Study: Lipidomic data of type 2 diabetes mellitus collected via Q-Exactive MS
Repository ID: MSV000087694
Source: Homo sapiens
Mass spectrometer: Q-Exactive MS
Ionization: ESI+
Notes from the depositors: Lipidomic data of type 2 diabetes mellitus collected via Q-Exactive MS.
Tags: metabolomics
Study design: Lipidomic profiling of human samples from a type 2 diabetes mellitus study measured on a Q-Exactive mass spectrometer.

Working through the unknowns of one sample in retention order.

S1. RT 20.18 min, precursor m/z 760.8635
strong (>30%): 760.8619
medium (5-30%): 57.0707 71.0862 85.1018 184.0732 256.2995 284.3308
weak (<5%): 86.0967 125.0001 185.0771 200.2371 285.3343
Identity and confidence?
Small ions: 86.0967 C5H12N+, 85.1018 C6H13+, 71.0862 C5H11+. No confident formula. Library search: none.

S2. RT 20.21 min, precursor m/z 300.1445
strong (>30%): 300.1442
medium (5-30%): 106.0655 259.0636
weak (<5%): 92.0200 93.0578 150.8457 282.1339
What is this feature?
Losses from the precursor: H2O to 282.1339. Tentative formulas, best first: C14H22NO6+ (score 0.87, explains 67%). The first would be C14H21NO6 as [M+H]+. Under C14H22NO6+: peaks explained: 282.1339 C14H20NO5+, 106.0655 C7H8N+. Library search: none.

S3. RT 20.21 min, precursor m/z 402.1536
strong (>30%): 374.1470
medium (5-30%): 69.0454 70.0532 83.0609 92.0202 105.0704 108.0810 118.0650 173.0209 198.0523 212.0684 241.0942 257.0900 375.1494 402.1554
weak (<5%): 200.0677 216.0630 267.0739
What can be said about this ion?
Small ions: 118.0650 C8H8N+, 108.0810 C7H10N+, 105.0704 C8H9+, 83.0609 C4H7N2+, 69.0454 C3H5N2+. Tentative formulas, best first: C15H22ClN9NaO+ (score 0.34, explains 87%). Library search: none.

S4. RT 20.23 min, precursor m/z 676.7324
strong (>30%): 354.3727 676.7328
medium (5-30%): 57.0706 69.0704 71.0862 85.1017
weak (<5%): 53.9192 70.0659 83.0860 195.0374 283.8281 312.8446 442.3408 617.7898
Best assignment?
Ion formula probably C46H94NO+.

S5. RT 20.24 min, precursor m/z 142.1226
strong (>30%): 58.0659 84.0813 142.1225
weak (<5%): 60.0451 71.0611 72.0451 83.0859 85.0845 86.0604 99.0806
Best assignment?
C8H16NO+; most likely C8H15NO as [M+H]+. No structure assigned. (p = 0.72).
Peaks:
  58.0659 C3H8N+ loss of C5H8O
  60.0451 C2H6NO+ loss of C6H10
  72.0451 C3H6NO+ loss of C5H10
  84.0813 C5H10N+ loss of C3H6O
  142.1225 C8H16NO+ (precursor)

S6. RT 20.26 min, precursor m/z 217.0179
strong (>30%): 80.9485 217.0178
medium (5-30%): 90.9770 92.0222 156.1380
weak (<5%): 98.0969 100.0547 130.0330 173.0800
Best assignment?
Reads as inorganic or metal-containing ion. This scan alone may not settle the call. (p = 0.78)

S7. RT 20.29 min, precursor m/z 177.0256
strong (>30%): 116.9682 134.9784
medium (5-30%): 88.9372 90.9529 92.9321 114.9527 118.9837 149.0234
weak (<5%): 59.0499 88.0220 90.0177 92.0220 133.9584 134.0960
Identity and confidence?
Reads as inorganic or metal-containing ion. (p = 0.80)

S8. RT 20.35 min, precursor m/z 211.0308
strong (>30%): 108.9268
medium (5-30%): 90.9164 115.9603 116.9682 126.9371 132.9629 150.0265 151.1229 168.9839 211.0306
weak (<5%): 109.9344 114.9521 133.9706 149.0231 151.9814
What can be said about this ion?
Reads as inorganic or metal-containing ion. (p = 0.80)
